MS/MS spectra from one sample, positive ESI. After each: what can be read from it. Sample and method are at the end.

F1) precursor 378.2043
93.070 / 12 [C7H9+]; 95.086 / 14 [C7H11+]; 107.086 / 30 [C8H11+]; 109.101 / 14 [C8H13+]; 119.086 / 11 [C9H11+]; 121.101 / 26 [C9H13+]; 133.101 / 11 [C10H13+]; 135.081 / 10 [C9H11O+]; 139.076 / 12 [C8H11O2+]; 149.096 / 30 [C10H13O+]; 159.117 / 19 [C12H15+]; 165.091 / 18 [C10H13O2+]; 175.148 / 14 [C13H19+]; 179.107 / 20 [C11H15O2+]; 187.112 / 39 [C13H15O+]; 205.123 / 29 [C13H17O2+]; 217.159 / 11 [C15H21O+]; 221.154 / 24; 233.117 / 38; 235.170 / 21 [C15H23O2+]; 243.175 / 29 [C17H23O+]; 251.127 / 15; 257.131 / 41 [C14H22ClO2+]; 261.185 / 13 [C17H25O2+]; 263.164 / 10 [C16H23O3+]; 271.170 / 34; 285.125 / 12 [C15H22ClO3+]; 287.104 / 41; 289.180 / 16; 297.161 / 46 [C17H26ClO2+]; 303.136 / 50 [C15H24ClO4+]; 307.146 / 14 [C18H24ClO2+]; 325.156 / 70; 343.165 / 100; 361.163 / 22; 361.203 / 10
Result: Tentative composition C18H33ClNO5+. Estimated probability 0.76. Elutes at 8.4 min.

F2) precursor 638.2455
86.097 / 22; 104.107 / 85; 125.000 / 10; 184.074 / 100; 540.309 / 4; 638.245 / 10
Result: Low-mass fragments fit 104.107 C5H14NO+, 86.097 C5H12N+. Possible markers: 104.107 (choline). No formula scored well. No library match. Elutes at 8.6 min.

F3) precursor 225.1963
81.070 / 2 [C6H9+]; 83.086 / 5 [C6H11+]; 93.070 / 1; 95.086 / 2 [C7H11+]; 99.044 / 1; 100.112 / 37 [C6H14N+]; 105.070 / 2 [C8H9+]; 107.086 / 4 [C8H11+]; 109.065 / 1; 109.101 / 2 [C8H13+]; 119.086 / 2 [C9H11+]; 121.101 / 2 [C9H13+]; 123.081 / 2 [C8H11O+]; 133.101 / 3 [C10H13+]; 135.117 / 3 [C10H15+]; 137.096 / 1; 143.118 / 8 [C7H15N2O+]; 147.117 / 3 [C11H15+]; 149.097 / 2; 151.076 / 3; 151.112 / 6 [C10H15O+]; 165.091 / 3; 165.128 / 3 [C11H17O+]; 175.112 / 1; 175.148 / 2; 193.122 / 3; 207.138 / 3; 225.196 / 100 [C13H25N2O+ (precursor)]
Result: [M+H]+ of C13H24N2O, probably Dicyclohexylurea, O=C(NC1CCCCC1)NC1CCCCC1. Likely class: Organic carbonic acids and derivatives. Estimated probability 0.71. Elutes at 8.5 min.
Candidates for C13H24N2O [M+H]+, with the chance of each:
- Dicyclohexylurea, O=C(NC1CCCCC1)NC1CCCCC1, p=71%
- not listed, p=29%

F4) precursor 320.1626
83.086 / 6 [C6H11+]; 99.044 / 7 [C5H7O2+]; 105.070 / 6 [C8H9+]; 107.086 / 18 [C8H11+]; 119.086 / 27 [C9H11+]; 121.101 / 8 [C9H13+]; 123.081 / 6 [C8H11O+]; 125.096 / 6 [C8H13O+]; 133.101 / 8 [C10H13+]; 135.080 / 12 [C9H11O+]; 145.102 / 6 [C11H13+]; 147.081 / 21 [C10H11O+]; 147.117 / 5 [C11H15+]; 153.091 / 6 [C9H13O2+]; 157.101 / 6 [C12H13+]; 161.096 / 6 [C11H13O+]; 161.133 / 6 [C12H17+]; 165.091 / 36 [C10H13O2+]; 171.117 / 8 [C13H15+]; 175.149 / 8 [C13H19+]; 185.133 / 10 [C14H17+]; 191.107 / 8 [C12H15O2+]; 193.086 / 12; 203.143 / 33 [C14H19O+]; 204.066 / 6; 211.096 / 16; 213.128 / 9; 221.154 / 29 [C14H21O2+]; 231.138 / 47; 249.149 / 85; 257.154 / 14; 267.160 / 100; 285.149 / 16 [C15H24ClNO2+•]; 288.087 / 13; 303.135 / 13; 303.160 / 22
Result: Tentative composition C15H27ClNO4+. Estimated probability 0.75. Elutes at 8.6 min.

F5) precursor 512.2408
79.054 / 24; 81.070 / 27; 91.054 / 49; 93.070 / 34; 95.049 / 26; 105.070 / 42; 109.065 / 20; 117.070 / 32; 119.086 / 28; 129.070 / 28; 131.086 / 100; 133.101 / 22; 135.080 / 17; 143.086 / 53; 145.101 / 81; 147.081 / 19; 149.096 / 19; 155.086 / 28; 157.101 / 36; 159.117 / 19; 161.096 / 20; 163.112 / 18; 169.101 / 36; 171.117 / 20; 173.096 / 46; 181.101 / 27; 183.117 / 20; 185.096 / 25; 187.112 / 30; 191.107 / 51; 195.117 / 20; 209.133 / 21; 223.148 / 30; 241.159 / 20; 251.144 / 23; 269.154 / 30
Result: Candidate ion formulas, none certain: C25H39NO8P+ (score 0.69, explains 100%). The first would be C25H38NO8P as [M+H]+. If C25H39NO8P+: main product ions: 269.154 C18H21O2+, 251.144 C18H19O+, 241.159 C17H21O+, 223.148 C17H19+, 209.133 C16H17+, 195.117 C15H15+, 191.107 C12H15O2+, 187.112 C13H15O+, 185.096 C13H13O+, 183.117 C14H15+, 181.101 C14H13+, 173.096 C12H13O+, 171.117 C13H15+, 169.101 C13H13+, 163.112 C11H15O+, 161.096 C11H13O+, 159.117 C12H15+, 157.101 C12H13+, 155.086 C12H11+, 149.096 C10H13O+, 147.081 C10H11O+, 145.101 C11H13+, 143.086 C11H11+, 135.080 C9H11O+, 133.101 C10H13+, 131.086 C10H11+, 129.070 C10H9+, 119.086 C9H11+, 117.070 C9H9+, 109.065 C7H9O+, 105.070 C8H9+, 95.049 C6H7O+, 93.070 C7H9+, 91.054 C7H7+, 81.070 C6H9+, 79.054 C6H7+. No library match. Elutes at 8.4 min.

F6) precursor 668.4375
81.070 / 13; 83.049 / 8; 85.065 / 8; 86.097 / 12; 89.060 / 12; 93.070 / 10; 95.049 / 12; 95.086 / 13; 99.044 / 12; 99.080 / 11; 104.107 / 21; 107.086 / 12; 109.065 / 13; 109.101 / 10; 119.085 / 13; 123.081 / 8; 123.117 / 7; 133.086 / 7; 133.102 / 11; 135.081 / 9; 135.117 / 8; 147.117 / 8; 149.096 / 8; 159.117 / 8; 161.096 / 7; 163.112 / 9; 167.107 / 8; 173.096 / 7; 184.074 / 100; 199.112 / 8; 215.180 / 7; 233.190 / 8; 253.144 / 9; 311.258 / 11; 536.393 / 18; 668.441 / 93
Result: Low-mass fragments fit 167.107 C10H15O2+, 163.112 C11H15O+, 159.117 C12H15+, 149.096 C10H13O+, 147.117 C11H15+, 135.117 C10H15+, 135.081 C9H11O+, 133.102 C10H13+, 133.086 C6H13O3+, 123.117 C9H15+, 123.081 C8H11O+, 119.085 C9H11+, 109.101 C8H13+, 109.065 C7H9O+, 107.086 C8H11+, 104.107 C5H14NO+, 99.080 C6H11O+, 99.044 C5H7O2+, 95.086 C7H11+, 95.049 C6H7O+, 93.070 C7H9+, 89.060 C4H9O2+, 86.097 C5H12N+, 85.065 C5H9O+, 83.049 C5H7O+, 81.070 C6H9+. Possible markers: 104.107 (choline). No formula scored well. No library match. Elutes at 8.5 min.

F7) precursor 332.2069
81.070 / 20 [C6H9+]; 93.070 / 13 [C7H9+]; 95.086 / 14 [C7H11+]; 105.070 / 15 [C8H9+]; 107.086 / 17 [C8H11+]; 109.065 / 14 [C7H9O+]; 113.060 / 69 [C6H9O2+]; 119.086 / 17 [C9H11+]; 121.101 / 14 [C9H13+]; 131.086 / 14 [C10H11+]; 132.102 / 19; 133.101 / 13 [C10H13+]; 135.081 / 13 [C9H11O+]; 145.102 / 14 [C11H13+]; 149.096 / 13 [C10H13O+]; 159.081 / 13 [C11H11O+]; 159.117 / 15 [C12H15+]; 171.102 / 13 [C9H15O3+]; 187.113 / 16 [C13H15O+]; 191.108 / 13; 195.080 / 23; 205.123 / 21 [C13H17O2+]; 209.080 / 17; 227.201 / 15 [C14H27O2+]; 230.139 / 20 [C11H20NO4+]; 237.148 / 15 [C14H21O3+]; 255.102 / 100; 265.144 / 30 [C15H21O4+]; 269.155 / 22; 283.157 / 13; 297.149 / 23; 300.162 / 16; 304.173 / 19; 314.180 / 17; 314.210 / 18; 315.161 / 48
Result: Ion C16H30NO6+, likely [M+NH4]+ of C16H26O6; structure open. A better scan would help confirm this. Estimated probability 0.78. Elutes at 8.6 min.

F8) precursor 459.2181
79.055 / 3; 81.070 / 5 [C6H9+]; 86.097 / 29 [C5H12N+]; 91.054 / 4 [C7H7+]; 93.070 / 5 [C7H9+]; 95.049 / 4 [C6H7O+]; 95.086 / 5 [C7H11+]; 97.065 / 3; 105.070 / 6 [C8H9+]; 107.086 / 7 [C8H11+]; 109.065 / 4; 109.102 / 4; 114.092 / 89 [C6H12NO+]; 119.086 / 9 [C9H11+]; 121.101 / 4 [C9H13+]; 128.107 / 7 [C7H14NO+]; 129.070 / 3; 131.086 / 5 [C10H11+]; 133.101 / 4 [C10H13+]; 135.081 / 3; 143.086 / 8 [C11H11+]; 145.102 / 8 [C11H13+]; 145.134 / 100 [C7H17N2O+]; 157.102 / 10 [C12H13+]; 159.117 / 5 [C12H15+]; 163.112 / 3; 171.117 / 4 [C13H15+]; 179.062 / 5 [C11H12Cl+]; 189.126 / 4; 199.148 / 5 [C15H19+]; 215.039 / 3; 415.229 / 50 [C22H37Cl2N2O+]; 459.216 / 20 [C23H37Cl2N2O3+ (precursor)]
Result: Tentative composition C23H37Cl2N2O3+. Estimated probability 0.65. Elutes at 8.6 min.

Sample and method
Source given for the study: Ocean Environmental Samples
Mass spectrometer: Q Exactive
Method: Q Exactive
Title: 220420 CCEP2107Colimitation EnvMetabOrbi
Tags: Ocean
Accession: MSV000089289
